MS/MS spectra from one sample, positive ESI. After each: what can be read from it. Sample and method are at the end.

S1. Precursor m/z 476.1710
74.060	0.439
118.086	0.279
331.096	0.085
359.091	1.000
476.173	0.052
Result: Ion formula probably C27H26NO7+. It comes off at 5.2 min.
Candidates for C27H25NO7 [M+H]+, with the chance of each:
  0.12 CNC1CC(c2c(O)c3c(c4c(O)cc(C)cc24)C(=O)c2cccc(C=O)c2C3=O)OC(C)C1O (in silico)
  0.03 CNC1C(O)C(C)OC(c2cccc3c(O)c4c(=O)oc5ccc(C)c6c5c4c(c23)CC6=O)C1O (in silico)
  0.85 not listed
Peak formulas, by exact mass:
  74.060 = C3H8NO+
  118.086 = C5H12NO2+
  331.096 = C21H15O4+ loss of C6H11NO3
  359.091 = C22H15O5+ loss of C5H11NO2
  476.173 = C27H26NO7+ precursor

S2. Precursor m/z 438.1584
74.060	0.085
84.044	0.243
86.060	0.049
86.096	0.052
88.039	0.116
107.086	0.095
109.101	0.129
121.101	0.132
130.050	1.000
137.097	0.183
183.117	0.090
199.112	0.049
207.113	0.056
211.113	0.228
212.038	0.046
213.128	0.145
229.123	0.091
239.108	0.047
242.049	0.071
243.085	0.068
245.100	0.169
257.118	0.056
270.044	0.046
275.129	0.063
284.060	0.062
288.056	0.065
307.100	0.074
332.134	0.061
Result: Ion C21H28NO7S+, likely [M+H]+ of C21H27NO7S; structure open. Class: Carboxylic acids and derivatives. It comes off at 5.2 min.
Peak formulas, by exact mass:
  74.060 = C3H8NO+
  84.044 = C4H6NO+
  86.060 = C4H8NO+
  86.096 = C5H12N+
  88.039 = C3H6NO2+
  107.086 = C8H11+
  109.101 = C8H13+
  121.101 = C9H13+
  130.050 = C5H8NO3+
  137.097 = C9H13O+
  183.117 = C14H15+
  199.112 = C14H15O+
  211.113 = C15H15O+
  212.038 = C9H10NO3S+
  213.128 = C15H17O+
  229.123 = C15H17O2+
  242.049 = C10H12NO4S+ loss of C11H16O3
  243.085 = C11H15O6+ loss of C10H13NOS
  245.100 = C15H17OS+ loss of C6H11NO6
  270.044 = C11H12NO5S+ loss of C10H16O2
  307.100 = C16H19O4S+ loss of C5H9NO3

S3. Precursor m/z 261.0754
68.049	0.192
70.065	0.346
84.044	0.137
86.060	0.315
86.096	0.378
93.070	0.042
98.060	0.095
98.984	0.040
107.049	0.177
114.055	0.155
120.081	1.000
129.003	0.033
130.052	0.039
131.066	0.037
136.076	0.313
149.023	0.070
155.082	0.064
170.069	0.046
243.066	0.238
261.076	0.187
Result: Neutral losses: H2O to 243.066. By mass alone: 155.082 C7H11N2O2+, 114.055 C5H8NO2+, 107.049 C7H7O+, 98.060 C5H8NO+, 86.096 C5H12N+, 86.060 C4H8NO+, 84.044 C4H6NO+, 70.065 C4H8N+, 68.049 C4H6N+. Ranked ion formulas (unconfirmed): C9H14ClN4O3+ (86% of fragment height). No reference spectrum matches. It comes off at 5.3 min.

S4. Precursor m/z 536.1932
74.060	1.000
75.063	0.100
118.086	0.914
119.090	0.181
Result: By mass alone: 118.086 C5H12NO2+, 74.060 C3H8NO+. Ranked ion formulas (unconfirmed): C29H30NO9+ (76% of fragment height). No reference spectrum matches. It comes off at 5.3 min.

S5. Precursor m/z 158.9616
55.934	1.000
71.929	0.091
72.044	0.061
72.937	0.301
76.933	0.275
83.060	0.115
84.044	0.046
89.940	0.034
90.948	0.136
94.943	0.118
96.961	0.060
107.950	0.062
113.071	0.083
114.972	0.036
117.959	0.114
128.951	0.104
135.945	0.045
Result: Reads as inorganic or metal-containing ion. It comes off at 5.4 min.

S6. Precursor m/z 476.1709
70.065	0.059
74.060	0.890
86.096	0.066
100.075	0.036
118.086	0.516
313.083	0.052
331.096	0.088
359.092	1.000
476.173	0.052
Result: Ion formula probably C27H26NO7+. It comes off at 5.4 min.
Candidates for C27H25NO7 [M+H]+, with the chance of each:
  0.12 CNC1CC(c2c(O)c3c(c4c(O)cc(C)cc24)C(=O)c2cccc(C=O)c2C3=O)OC(C)C1O (in silico)
  0.03 CNC1C(O)C(C)OC(c2cccc3c(O)c4c(=O)oc5ccc(C)c6c5c4c(c23)CC6=O)C1O (in silico)
  0.85 not listed
Peak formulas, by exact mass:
  70.065 = C4H8N+
  74.060 = C3H8NO+
  86.096 = C5H12N+
  118.086 = C5H12NO2+
  331.096 = C21H15O4+ loss of C6H11NO3
  359.092 = C22H15O5+ loss of C5H11NO2
  476.173 = C27H26NO7+ precursor

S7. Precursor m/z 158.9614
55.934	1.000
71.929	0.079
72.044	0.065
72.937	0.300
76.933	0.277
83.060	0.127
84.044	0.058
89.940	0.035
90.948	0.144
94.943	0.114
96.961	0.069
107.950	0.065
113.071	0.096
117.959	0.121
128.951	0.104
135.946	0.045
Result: Reads as inorganic or metal-containing ion. It comes off at 5.4 min.

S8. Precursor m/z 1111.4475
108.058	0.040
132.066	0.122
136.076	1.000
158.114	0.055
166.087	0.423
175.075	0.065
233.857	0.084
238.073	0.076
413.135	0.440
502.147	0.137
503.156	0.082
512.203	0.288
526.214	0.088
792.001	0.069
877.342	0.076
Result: By mass alone: 166.087 C9H12NO2+, 136.076 C8H10NO+, 132.066 C5H10NO3+. No confident formula. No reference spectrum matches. It comes off at 5.5 min.

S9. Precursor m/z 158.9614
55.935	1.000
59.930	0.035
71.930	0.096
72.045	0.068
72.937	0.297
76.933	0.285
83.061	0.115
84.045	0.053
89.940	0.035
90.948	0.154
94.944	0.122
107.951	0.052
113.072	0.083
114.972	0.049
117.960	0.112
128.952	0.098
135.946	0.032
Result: Reads as inorganic or metal-containing ion. It comes off at 5.5 min.

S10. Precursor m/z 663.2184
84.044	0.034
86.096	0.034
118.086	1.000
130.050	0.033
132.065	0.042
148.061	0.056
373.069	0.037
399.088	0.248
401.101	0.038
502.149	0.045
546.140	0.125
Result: By mass alone: 148.061 C5H10NO4+, 118.086 C5H12NO2+. No confident formula. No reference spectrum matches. It comes off at 5.5 min.

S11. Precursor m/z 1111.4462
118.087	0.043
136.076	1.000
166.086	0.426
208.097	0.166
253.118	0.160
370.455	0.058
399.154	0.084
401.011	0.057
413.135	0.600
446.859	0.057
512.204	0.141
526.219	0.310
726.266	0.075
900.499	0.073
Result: By mass alone: 166.086 C9H12NO2+, 136.076 C8H10NO+. No confident formula. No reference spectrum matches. It comes off at 5.5 min.

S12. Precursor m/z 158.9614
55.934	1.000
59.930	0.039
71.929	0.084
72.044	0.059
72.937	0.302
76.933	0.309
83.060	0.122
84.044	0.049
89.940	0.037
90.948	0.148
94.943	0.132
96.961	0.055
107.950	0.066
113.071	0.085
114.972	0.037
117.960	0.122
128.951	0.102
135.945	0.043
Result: Reads as inorganic or metal-containing ion. It comes off at 5.6 min.

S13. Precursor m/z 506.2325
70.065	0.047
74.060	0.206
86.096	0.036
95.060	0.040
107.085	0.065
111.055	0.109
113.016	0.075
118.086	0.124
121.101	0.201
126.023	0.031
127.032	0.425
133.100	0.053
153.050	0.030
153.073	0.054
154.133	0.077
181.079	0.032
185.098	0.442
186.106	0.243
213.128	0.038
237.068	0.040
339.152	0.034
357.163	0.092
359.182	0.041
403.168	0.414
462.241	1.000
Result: Neutral losses: CO2 to 462.241. By mass alone: 118.086 C5H12NO2+, 111.055 C5H7N2O+, 107.085 C8H11+, 74.060 C3H8NO+. No confident formula. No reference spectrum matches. It comes off at 5.7 min.

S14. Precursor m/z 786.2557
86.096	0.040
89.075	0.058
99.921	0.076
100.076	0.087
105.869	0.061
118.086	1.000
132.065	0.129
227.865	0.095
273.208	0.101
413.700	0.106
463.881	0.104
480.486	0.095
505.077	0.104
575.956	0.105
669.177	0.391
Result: By mass alone: 132.065 C5H10NO3+, 118.086 C5H12NO2+, 100.076 C5H10NO+. No confident formula. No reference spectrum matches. It comes off at 5.7 min.

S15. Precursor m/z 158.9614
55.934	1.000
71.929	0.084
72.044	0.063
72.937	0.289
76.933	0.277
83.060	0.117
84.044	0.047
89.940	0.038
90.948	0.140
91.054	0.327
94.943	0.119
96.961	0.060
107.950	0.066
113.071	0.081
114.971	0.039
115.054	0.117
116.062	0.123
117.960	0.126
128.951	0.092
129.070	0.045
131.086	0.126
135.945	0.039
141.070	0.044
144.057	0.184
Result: Reads as inorganic or metal-containing ion. It comes off at 5.7 min.

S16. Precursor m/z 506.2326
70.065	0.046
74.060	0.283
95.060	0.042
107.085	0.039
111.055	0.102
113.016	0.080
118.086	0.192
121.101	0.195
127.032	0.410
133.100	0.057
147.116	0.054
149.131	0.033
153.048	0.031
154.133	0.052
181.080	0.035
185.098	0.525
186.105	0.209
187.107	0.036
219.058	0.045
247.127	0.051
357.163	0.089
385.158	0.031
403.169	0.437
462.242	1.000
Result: Neutral losses: CO2 to 462.242. By mass alone: 154.133 C8H16N3+, 147.116 C11H15+, 121.101 C9H13+, 118.086 C5H12NO2+, 111.055 C5H7N2O+, 74.060 C3H8NO+. Ranked ion formulas (unconfirmed): C25H36N3O6S+ (94% of fragment height). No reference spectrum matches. It comes off at 5.8 min.

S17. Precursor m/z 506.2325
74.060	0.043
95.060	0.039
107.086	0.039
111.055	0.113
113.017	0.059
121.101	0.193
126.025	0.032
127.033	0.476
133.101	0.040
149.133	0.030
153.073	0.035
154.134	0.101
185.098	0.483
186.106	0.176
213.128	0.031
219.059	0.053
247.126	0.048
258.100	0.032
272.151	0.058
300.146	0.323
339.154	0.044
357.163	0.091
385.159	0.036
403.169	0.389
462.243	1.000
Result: Neutral losses: CO2 to 462.243. By mass alone: 154.134 C8H16N3+, 121.101 C9H13+, 111.055 C5H7N2O+. Ranked ion formulas (unconfirmed): C25H36N3O6S+ (100% of fragment height). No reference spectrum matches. It comes off at 5.8 min.

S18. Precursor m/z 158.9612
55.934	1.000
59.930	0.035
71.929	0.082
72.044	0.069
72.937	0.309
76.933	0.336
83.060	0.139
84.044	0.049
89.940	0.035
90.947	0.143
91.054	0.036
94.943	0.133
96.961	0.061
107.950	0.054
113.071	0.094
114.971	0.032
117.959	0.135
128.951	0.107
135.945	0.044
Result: Reads as inorganic or metal-containing ion. It comes off at 5.9 min.

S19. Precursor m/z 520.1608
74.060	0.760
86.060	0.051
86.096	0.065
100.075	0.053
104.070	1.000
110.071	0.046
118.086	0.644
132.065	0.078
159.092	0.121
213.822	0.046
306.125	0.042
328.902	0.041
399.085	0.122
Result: By mass alone: 159.092 C10H11N2+, 132.065 C5H10NO3+, 118.086 C5H12NO2+, 104.070 C4H10NO2+, 100.075 C5H10NO+, 86.096 C5H12N+, 86.060 C4H8NO+, 74.060 C3H8NO+. No confident formula. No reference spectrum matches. It comes off at 5.9 min.

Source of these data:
Sample origin: Amycolatopsis japonicum
Mass spectrometer: Orbitrap ID-X
Preparation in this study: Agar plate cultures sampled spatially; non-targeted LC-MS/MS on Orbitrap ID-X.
Sample: setting: agar plate; genotype: EDDS gene deletion mutant
Project: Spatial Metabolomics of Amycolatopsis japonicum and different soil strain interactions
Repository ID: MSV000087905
